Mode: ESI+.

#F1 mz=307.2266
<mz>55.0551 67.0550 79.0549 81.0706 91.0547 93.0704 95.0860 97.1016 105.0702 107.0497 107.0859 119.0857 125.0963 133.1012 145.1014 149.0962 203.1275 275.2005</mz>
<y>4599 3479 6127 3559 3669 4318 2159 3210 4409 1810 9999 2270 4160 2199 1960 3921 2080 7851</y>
<assignment>"C4H7+" "C5H7+" "C6H7+" "C6H9+" "C7H7+" "C7H9+" "C7H11+" "C7H13+" "C8H9+" "C7H7O+" "C8H11+" "C9H11+" "C8H13O+" "C10H13+" "C11H13+" "C10H13O+" "" "C18H27O2+"</assignment>
-> Tentatively the lipid FA 18:4;O methyl ester (C19H30O3, [M+H]+). (p = 0.51). Collision energy 27.5.

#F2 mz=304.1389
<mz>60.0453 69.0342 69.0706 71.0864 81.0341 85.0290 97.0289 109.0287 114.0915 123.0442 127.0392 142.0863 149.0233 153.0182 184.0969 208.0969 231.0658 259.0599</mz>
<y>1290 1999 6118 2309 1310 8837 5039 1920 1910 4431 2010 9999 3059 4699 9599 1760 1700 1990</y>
<assignment>"C2H6NO+" "C4H5O+" "C5H9+" "C5H11+" "C5H5O+" "C4H5O2+" "C5H5O2+" "C6H5O2+" "C6H12NO+" "C7H7O2+" "C6H7O3+" "C7H12NO2+" "C8H5O3+" "C7H5O4+" "C9H14NO3+" "C11H14NO3+" "" ""</assignment>
-> Likely formula C13H21NO7 ([M+H]+, ion C13H22NO7+). (p = 0.78). Collision energy 27.5.

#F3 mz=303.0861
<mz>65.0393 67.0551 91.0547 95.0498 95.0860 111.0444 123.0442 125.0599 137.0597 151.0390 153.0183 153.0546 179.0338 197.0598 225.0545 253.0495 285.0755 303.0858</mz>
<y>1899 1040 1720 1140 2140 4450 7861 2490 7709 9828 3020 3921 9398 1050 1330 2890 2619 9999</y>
<assignment>"C5H5+" "C5H7+" "C7H7+" "C6H7O+" "" "C6H7O2+" "C7H7O2+" "C7H9O2+" "C8H9O2+" "C8H7O3+" "C7H5O4+" "C8H9O3+" "C9H7O4+" "C13H9O2+" "C14H9O3+" "C15H9O4+" "C16H13O5+" "C16H15O6+ (precursor)"</assignment>
-> Tentatively secundiflorol H, COc1ccc(C2COc3cc(O)cc(O)c3C2=O)cc1O or a related isomer (C16H14O6, [M+H]+). (p = 0.51). Collision energy 27.5.

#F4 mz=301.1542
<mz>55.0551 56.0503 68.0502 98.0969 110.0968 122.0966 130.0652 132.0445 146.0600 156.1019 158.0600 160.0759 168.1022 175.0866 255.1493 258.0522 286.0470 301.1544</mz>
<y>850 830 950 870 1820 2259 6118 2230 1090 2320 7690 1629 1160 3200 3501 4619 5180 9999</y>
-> Precursor loses CH2O2 to 255.1493. By mass alone: 168.1022 C9H14NO2+, 156.1019 C8H14NO2+, 130.0652 C9H8N+, 122.0966 C8H12N+, 110.0968 C7H12N+, 98.0969 C6H12N+. Possible markers: 130.0652 (indole methylene). No formula scored well. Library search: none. Collision energy 27.5.

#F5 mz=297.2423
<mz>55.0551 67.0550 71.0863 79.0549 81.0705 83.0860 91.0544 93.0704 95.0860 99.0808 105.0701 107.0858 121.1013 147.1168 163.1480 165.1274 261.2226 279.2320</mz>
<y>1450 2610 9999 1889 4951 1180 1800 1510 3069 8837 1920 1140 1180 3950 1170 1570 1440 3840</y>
<assignment>"C4H7+" "C5H7+" "C5H11+" "C6H7+" "C6H9+" "C6H11+" "C7H7+" "C7H9+" "C7H11+" "C6H11O+" "C8H9+" "C8H11+" "C9H13+" "C11H15+" "C12H19+" "C11H17O+" "" "C18H31O2+"</assignment>
-> Tentatively the lipid FA 18:2;O (C18H32O3, [M+H]+). (p = 0.59). Collision energy 27.5.

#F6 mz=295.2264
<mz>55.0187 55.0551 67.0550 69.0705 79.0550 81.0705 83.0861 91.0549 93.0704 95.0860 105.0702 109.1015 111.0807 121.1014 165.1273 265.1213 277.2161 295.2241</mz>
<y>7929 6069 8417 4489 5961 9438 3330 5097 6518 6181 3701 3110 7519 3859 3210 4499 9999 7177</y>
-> Precursor loses H2O to 277.2161. By mass alone: 165.1273 C11H17O+, 121.1014 C9H13+, 111.0807 C7H11O+, 109.1015 C8H13+, 105.0702 C8H9+, 95.0860 C7H11+, 93.0704 C7H9+, 83.0861 C6H11+, 69.0705 C5H9+. No formula scored well. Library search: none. Collision energy 27.5.

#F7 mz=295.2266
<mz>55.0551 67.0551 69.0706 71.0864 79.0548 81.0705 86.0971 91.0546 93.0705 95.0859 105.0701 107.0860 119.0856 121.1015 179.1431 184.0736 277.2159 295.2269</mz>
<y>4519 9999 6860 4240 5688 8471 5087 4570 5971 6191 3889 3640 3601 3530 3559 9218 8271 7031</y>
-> Precursor loses H2O to 277.2159. By mass alone: 121.1015 C9H13+, 119.0856 C9H11+, 107.0860 C8H11+, 105.0701 C8H9+, 95.0859 C7H11+, 93.0705 C7H9+, 91.0546 C7H7+, 79.0548 C6H7+. Possible markers: 91.0546 (benzyl or tropylium). No formula scored well. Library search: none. Collision energy 27.5.

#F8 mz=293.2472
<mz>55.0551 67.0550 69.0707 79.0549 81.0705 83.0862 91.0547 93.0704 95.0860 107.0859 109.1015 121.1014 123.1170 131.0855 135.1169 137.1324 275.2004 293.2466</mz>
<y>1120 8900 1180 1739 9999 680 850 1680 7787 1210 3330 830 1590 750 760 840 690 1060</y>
<assignment>"C4H7+" "C5H7+" "C5H9+" "C6H7+" "C6H9+" "C6H11+" "C7H7+" "C7H9+" "C7H11+" "C8H11+" "C8H13+" "C9H13+" "C9H15+" "C10H11+" "C10H15+" "C10H17+" "" "C19H33O2+ (precursor)"</assignment>
-> Tentatively the lipid FA 18:3 methyl ester (C19H32O2, [M+H]+). (p = 0.59). Collision energy 27.5.

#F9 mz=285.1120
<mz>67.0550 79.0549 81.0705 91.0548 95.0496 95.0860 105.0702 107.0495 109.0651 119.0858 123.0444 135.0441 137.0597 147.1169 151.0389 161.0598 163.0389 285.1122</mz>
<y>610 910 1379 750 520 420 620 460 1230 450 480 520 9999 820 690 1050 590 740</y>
<assignment>"C5H7+" "C6H7+" "C6H9+" "C7H7+ benzyl/tropylium" "C6H7O+" "C7H11+" "C8H9+" "C7H7O+" "C7H9O+" "C9H11+" "C7H7O2+" "C8H7O2+" "C8H9O2+" "" "C8H7O3+" "C10H9O2+" "C9H7O3+" "C17H17O4+ (precursor)"</assignment>
-> [M+H]+ of C17H16O4, probably 3,9-Dimethoxypterocarpan, COc1ccc2c(c1)OC1c3ccc(OC)cc3OCC21. (p = 0.78). Collision energy 27.5.
Possible structures for C17H16O4 [M+H]+ (probability): 3,9-Dimethoxypterocarpan, COc1ccc2c(c1)OC1c3ccc(OC)cc3OCC21 0.78; 2,9-dimethoxy-6a,11a-dihydro-6H-[1]benzofuro[3,2-c]chromene, COc1ccc2c(c1)OC1c3cc(OC)ccc3OCC21 0.07; Homopterocarpin, COc1ccc2c(c1)OCC1Oc3cc(OC)ccc3C21 0.05; something else 0.10

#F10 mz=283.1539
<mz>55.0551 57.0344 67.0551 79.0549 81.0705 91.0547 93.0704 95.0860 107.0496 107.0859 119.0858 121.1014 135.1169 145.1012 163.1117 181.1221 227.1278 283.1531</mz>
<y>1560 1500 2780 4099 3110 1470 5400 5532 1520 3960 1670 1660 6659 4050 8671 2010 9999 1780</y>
<assignment>"C4H7+" "C3H5O+" "C5H7+" "C6H7+" "C6H9+" "C7H7+" "C7H9+" "C7H11+" "C7H7O+" "C8H11+" "C9H11+" "C9H13+" "C10H15+" "C11H13+" "C11H15O+" "C11H17O2+" "C12H19O4+" "C15H23O5+ (precursor)"</assignment>
-> Likely formula C15H22O5 ([M+H]+, ion C15H23O5+). (p = 0.81). Collision energy 27.5.

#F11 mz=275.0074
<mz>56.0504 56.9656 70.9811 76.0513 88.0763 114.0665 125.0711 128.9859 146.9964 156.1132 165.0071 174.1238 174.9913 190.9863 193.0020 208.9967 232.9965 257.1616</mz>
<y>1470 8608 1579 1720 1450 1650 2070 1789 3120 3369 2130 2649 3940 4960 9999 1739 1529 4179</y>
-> Precursor loses C2H2O to 232.9965. No formula scored well. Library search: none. Collision energy 27.5.

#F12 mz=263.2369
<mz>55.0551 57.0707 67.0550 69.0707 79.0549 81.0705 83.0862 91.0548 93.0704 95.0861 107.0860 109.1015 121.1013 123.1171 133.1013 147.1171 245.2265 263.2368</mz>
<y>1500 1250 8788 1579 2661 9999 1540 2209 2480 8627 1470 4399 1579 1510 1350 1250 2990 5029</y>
<assignment>"C4H7+" "C4H9+" "C5H7+" "C5H9+" "C6H7+" "C6H9+" "C6H11+" "C7H7+" "C7H9+" "C7H11+" "C8H11+" "C8H13+" "C9H13+" "C9H15+" "C10H13+" "C11H15+" "C18H29+" "C18H31O+ (precursor)"</assignment>
-> Composition C18H31O+; not identified further. (p = 1.00). Collision energy 27.5.

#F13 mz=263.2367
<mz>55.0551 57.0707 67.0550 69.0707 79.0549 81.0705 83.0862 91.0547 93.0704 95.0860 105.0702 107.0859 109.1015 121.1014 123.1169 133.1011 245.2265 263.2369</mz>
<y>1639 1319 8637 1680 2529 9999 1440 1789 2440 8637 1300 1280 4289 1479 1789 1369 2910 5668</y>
<assignment>"C4H7+" "C4H9+" "C5H7+" "C5H9+" "C6H7+" "C6H9+" "C6H11+" "C7H7+" "C7H9+" "C7H11+" "C8H9+" "C8H11+" "C8H13+" "C9H13+" "C9H15+" "C10H13+" "C18H29+" "C18H31O+ (precursor)"</assignment>
-> Composition C18H31O+; not identified further. (p = 1.00). Collision energy 27.5.

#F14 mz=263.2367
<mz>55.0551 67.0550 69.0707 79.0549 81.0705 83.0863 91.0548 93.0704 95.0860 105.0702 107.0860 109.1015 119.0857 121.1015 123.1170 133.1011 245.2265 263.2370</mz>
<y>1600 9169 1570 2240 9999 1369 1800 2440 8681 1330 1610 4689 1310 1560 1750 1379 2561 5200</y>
<assignment>"C4H7+" "C5H7+" "C5H9+" "C6H7+" "C6H9+" "C6H11+" "C7H7+" "C7H9+" "C7H11+" "C8H9+" "C8H11+" "C8H13+" "C9H11+" "C9H13+" "C9H15+" "C10H13+" "C18H29+" "C18H31O+ (precursor)"</assignment>
-> Composition C18H31O+; not identified further. (p = 1.00). Collision energy 27.5.

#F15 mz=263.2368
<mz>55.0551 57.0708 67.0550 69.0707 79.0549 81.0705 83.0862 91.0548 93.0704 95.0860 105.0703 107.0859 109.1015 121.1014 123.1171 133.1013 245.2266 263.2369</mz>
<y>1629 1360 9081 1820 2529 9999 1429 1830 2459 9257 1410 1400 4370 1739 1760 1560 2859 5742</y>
<assignment>"C4H7+" "C4H9+" "C5H7+" "C5H9+" "C6H7+" "C6H9+" "C6H11+" "C7H7+" "C7H9+" "C7H11+" "C8H9+" "C8H11+" "C8H13+" "C9H13+" "C9H15+" "C10H13+" "C18H29+" "C18H31O+ (precursor)"</assignment>
-> Composition C18H31O+; not identified further. (p = 1.00). Collision energy 27.5.

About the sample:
Study organism: Sesbania cannabina
MS platform: Q Exactive
Data set: Reference metabolome of Sesbania cannabina, several tissues, redundant spectra removed
